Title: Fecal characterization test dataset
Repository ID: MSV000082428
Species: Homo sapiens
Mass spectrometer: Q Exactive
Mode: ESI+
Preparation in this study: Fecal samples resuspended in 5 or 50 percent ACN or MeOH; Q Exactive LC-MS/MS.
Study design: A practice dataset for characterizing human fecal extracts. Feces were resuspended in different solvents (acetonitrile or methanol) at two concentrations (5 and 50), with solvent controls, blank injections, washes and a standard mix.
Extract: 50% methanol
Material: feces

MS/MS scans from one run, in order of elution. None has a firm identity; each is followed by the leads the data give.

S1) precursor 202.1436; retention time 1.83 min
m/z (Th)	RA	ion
69.0701	4
70.0655	4	C4H8N+ loss of C6H12O3
71.0495	5	C4H7O+ loss of C6H13NO2
79.0545	4	C6H7+ loss of C4H13NO3
81.0701	11	C6H9+ loss of C4H11NO3
86.0965	31	C5H12N+ loss of C5H8O3
93.0701	9	C7H9+ loss of C3H11NO3
107.0853	3
121.1011	4	C9H13+ loss of CH7NO3
138.1282	5	C9H16N+ loss of CH2O2 + H2O
156.1383	26	C9H18NO+ loss of CH2O2
162.0551	53
166.1229	51	C10H16NO+ loss of 2 H2O
173.1284	5
183.1210	4
184.1332	100	C10H18NO2+ loss of H2O
185.1365	4
202.1436	16	precursor
-> Ion C10H20NO3+, likely [M+H]+ of C10H19NO3; structure open. (p = 0.78).
Structure candidates for C10H19NO3 [M+H]+, most likely first: 10-amino-9-oxodecanoic acid, NCC(=O)CCCCCCCC(=O)O: 0.10; something else: 0.90

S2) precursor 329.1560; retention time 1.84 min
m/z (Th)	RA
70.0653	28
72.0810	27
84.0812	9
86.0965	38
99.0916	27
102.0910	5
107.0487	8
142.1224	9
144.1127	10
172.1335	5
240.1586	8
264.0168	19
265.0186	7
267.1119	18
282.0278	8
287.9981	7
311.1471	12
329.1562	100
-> Neutral losses: H2O to 311.1471. Ranked ion formulas (unconfirmed): C12H21N6O5+ (75% of fragment height). Top candidate: [M+H]+ of C12H20N6O5. Assuming C12H21N6O5+: fragments: 311.1471 C12H19N6O4+, 172.1335 C9H18NO2+, 144.1127 C6H14N3O+, 142.1224 C8H16NO+, 107.0487 C7H7O+, 102.0910 C5H12NO+, 99.0916 C5H11N2+, 86.0965 C5H12N+, 84.0812 C5H10N+, 72.0810 C4H10N+, 70.0653 C4H8N+. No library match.

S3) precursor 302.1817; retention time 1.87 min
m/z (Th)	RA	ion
70.0653	3
72.0558	5
86.0965	19	C5H12N+
100.0505	100	C3H6N3O+
126.0662	2
132.1017	8	C6H14NO2+ loss of C6H10N4O2
154.0612	11	C6H8N3O2+ loss of C6H16N2O2
158.1179	2
203.1391	6	C9H19N2O3+ loss of C3H5N3O
213.9798	2
219.9694	8
233.9480	2
237.9798	14
243.1713	9
246.9565	2
259.0156	3
279.9896	2
302.1824	9	precursor
-> Best ion formula, uncertain: C12H24N5O4+. (p = 0.50)

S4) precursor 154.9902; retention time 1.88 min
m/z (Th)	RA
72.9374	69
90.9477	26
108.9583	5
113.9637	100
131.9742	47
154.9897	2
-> Likely inorganic or metal-containing ion. (p = 0.80)

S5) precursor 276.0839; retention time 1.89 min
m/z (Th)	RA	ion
70.0654	11	C4H8N+
74.0883	5
79.0137	6
84.0447	6	C4H6NO+ loss of C8H9NaO4
84.0810	24	C5H10N+ loss of C7H5NaO5
86.0966	7	C5H12N+ loss of C7H3NaO5
116.0704	9	C5H10NO2+ loss of C7H5NaO3
132.0808	15	C9H10N+ loss of C3H5NaO5
144.0813	8	C10H10N+ loss of C2H5NaO5
146.0601	35	C9H8NO+ loss of C3H7NaO4
174.1487	9
188.0703	100	C11H10NO2+ loss of CH5NaO3
197.9405	6
205.0970	10
212.0642	6
219.1537	6
276.0839	56	precursor
-> Ion C12H15NNaO5+, likely [M+Na]+ of C12H15NO5; structure open. This ion alone may not settle the call. (p = 0.88)

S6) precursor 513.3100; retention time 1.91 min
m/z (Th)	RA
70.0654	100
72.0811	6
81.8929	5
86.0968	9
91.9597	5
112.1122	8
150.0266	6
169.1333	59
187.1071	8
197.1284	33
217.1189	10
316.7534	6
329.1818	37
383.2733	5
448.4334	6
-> By mass alone: 169.1333 C9H17N2O+, 112.1122 C7H14N+, 86.0968 C5H12N+, 72.0811 C4H10N+, 70.0654 C4H8N+. Possible markers: 70.0654 (proline immonium). Ranked ion formulas (unconfirmed): C25H45N4O5S+ (84% of fragment height). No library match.

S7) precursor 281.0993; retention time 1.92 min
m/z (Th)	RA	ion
70.0653	8	C4H8N+
72.0810	16	C4H10N+
86.0965	5	C5H12N+ loss of C5H9NO3S2
96.0808	16	C6H10N+ loss of C4H11NO3S2
113.1074	34	C6H13N2+ loss of C4H8O3S2
116.0703	6	C5H10NO2+ loss of C5H11NOS2
120.0808	89	C8H10N+ loss of C2H11NO3S2
121.0842	5
134.0811	31	C5H12NO3+ loss of C5H9NS2
136.0619	7
136.0753	5	C8H10NO+ loss of C2H11NO2S2
192.0397	16
206.0551	9
236.0227	5
238.0395	5
263.1391	6
264.0171	53
281.0997	100	precursor
-> Best ion formula, uncertain: C10H21N2O3S2+. The call may need more than this one scan. (p = 0.58).
Structure candidates for C10H20N2O3S2 [M+H]+, most likely first: H-met-met-oh, CSCCC(N)C(=O)NC(CCSC)C(=O)O: 0.41; something else: 0.59

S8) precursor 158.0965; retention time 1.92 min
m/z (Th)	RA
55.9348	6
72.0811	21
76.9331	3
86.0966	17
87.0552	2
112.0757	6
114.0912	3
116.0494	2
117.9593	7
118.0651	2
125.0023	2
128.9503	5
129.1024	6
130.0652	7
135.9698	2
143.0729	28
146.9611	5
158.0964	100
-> Best ion formula, uncertain: C11H12N+.

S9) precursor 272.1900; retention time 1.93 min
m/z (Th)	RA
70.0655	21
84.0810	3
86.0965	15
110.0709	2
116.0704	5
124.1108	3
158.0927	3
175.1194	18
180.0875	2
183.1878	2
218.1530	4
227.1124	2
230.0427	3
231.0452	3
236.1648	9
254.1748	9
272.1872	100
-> By mass alone: 110.0709 C5H8N3+, 86.0965 C5H12N+, 84.0810 C5H10N+, 70.0655 C4H8N+. Possible markers: 86.0965 (leucine or isoleucine immonium), 84.0810 (lysine or pipecolate immonium), 70.0655 (proline immonium). No confident formula. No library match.

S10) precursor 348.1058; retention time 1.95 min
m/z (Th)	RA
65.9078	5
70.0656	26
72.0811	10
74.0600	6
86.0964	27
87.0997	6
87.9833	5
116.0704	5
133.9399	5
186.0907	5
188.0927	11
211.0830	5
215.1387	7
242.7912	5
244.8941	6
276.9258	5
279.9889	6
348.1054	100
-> By mass alone: 116.0704 C5H10NO2+, 86.0964 C5H12N+, 74.0600 C3H8NO+, 72.0811 C4H10N+, 70.0656 C4H8N+. Possible markers: 86.0964 (leucine or isoleucine immonium), 70.0656 (proline immonium). No confident formula. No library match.

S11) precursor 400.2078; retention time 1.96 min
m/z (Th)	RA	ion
70.0654	23	C4H8N+
72.0811	3	C4H10N+
83.0604	8	C4H7N2+
84.0810	7	C5H10N+
86.0964	8	C5H12N+
95.0603	9	C5H7N2+
110.0713	43	C5H8N3+
112.0871	2	C5H10N3+
156.0768	11	C6H10N3O2+
158.0920	2	C6H12N3O2+
187.1074	8	C8H15N2O3+
225.1713	2
229.1547	3	C11H21N2O3+ loss of C7H9NO4
237.2749	2
237.2987	2
285.9990	3
354.2019	43	C17H28N3O5+ loss of CH2O2
400.2081	100	precursor
-> Ion C18H30N3O7+, likely [M+H]+ of C18H29N3O7; structure open. This scan alone may not settle the call. (p = 0.73).
Structure candidates for C18H29N3O7 [M+H]+, most likely first: O=C(CCCCCCCC(=O)OCC(O)CO)NC(Cc1cnc[nH]1)C(=O)O (in silico): 0.09; CCC(CO)(CO)COC(=O)CCCCC(=O)NC(Cc1cnc[nH]1)C(=O)O (in silico): 0.03; something else: 0.88

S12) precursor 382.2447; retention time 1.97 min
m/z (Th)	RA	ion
70.0654	12	C4H8N+
72.0810	10	C4H10N+
84.0810	9	C5H10N+
86.0966	18	C5H12N+
110.0713	100	C5H8N3+
116.0706	4
130.0864	3
136.0761	5	C8H10NO+
138.0663	5	C6H8N3O+
156.0771	3
169.0589	4
178.1337	14	C10H16N3+
223.1556	44	C11H19N4O+ loss of C7H13NO3
234.1245	3
251.1500	48	C12H19N4O2+ loss of C6H13NO2
268.1265	17
269.1599	9	C12H21N4O3+ loss of C6H11NO
382.2461	10	precursor
-> [M+H]+ of C18H31N5O4; a weak lead is CCC(C)C(NC(=O)C(NC(=O)C(N)Cc1cnc[nH]1)C(C)CC)C(=O)O or something close to it. (p = 0.52).
Structure candidates for C18H31N5O4 [M+H]+, most likely first: CC(C)CC(NC(=O)C(CC(C)C)NC(=O)C(N)Cc1cnc[nH]1)C(=O)O: 0.16; CCC(C)C(NC(=O)C(CC(C)C)NC(=O)C(N)Cc1cnc[nH]1)C(=O)O: 0.08; CCC(C)C(NC(=O)C(NC(=O)C(N)Cc1cnc[nH]1)C(C)CC)C(=O)O: 0.08; CCC(C)C(NC(=O)C(N)Cc1cnc[nH]1)C(=O)NC(CC(C)C)C(=O)O: 0.06; something else: 0.62

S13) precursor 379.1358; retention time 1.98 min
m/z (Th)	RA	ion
70.0653	35	C4H8N+
72.0811	18	C4H10N+
86.0964	10	C5H12N+
104.0527	5
171.1492	4
188.0737	5
204.0880	13	C9H10N5O+ loss of C6H9NO5
216.0882	100	C10H10N5O+ loss of C5H9NO5
217.0914	4
230.1042	6	C11H12N5O+ loss of C4H7NO5
240.0878	15	C12H10N5O+ loss of C3H9NO5
246.0977	14
258.0989	12	C12H12N5O2+ loss of C3H7NO4
264.0177	5
279.1336	12
282.0287	12
286.0934	53	C13H12N5O3+ loss of C2H7NO3
379.1363	30	precursor
-> Ion C15H19N6O6+, likely [M+H]+ of C15H18N6O6; structure open. (p = 0.87).
Structure candidates for C15H18N6O6 [M+H]+, most likely first: COC(=O)NC(C(=O)O)C(O)Cc1c(C)nc2n(C)c3nc[nH]c3c(=O)n12 (in silico): 0.22; something else: 0.78

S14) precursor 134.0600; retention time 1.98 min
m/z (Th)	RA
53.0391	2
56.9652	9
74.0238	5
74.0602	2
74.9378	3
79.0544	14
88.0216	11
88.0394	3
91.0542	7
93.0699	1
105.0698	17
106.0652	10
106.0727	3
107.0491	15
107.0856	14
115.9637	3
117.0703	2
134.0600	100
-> Ion C8H8NO+, likely [M+H]+ of C8H7NO; structure open.

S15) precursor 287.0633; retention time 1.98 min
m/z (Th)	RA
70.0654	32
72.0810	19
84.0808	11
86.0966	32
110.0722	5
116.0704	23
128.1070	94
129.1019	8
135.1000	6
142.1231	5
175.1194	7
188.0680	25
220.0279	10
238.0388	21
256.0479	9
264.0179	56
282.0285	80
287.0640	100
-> By mass alone: 129.1019 C6H13N2O+, 116.0704 C5H10NO2+, 86.0966 C5H12N+, 84.0808 C5H10N+, 72.0810 C4H10N+, 70.0654 C4H8N+. Possible markers: 86.0966 (leucine or isoleucine immonium), 70.0654 (proline immonium). No confident formula. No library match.
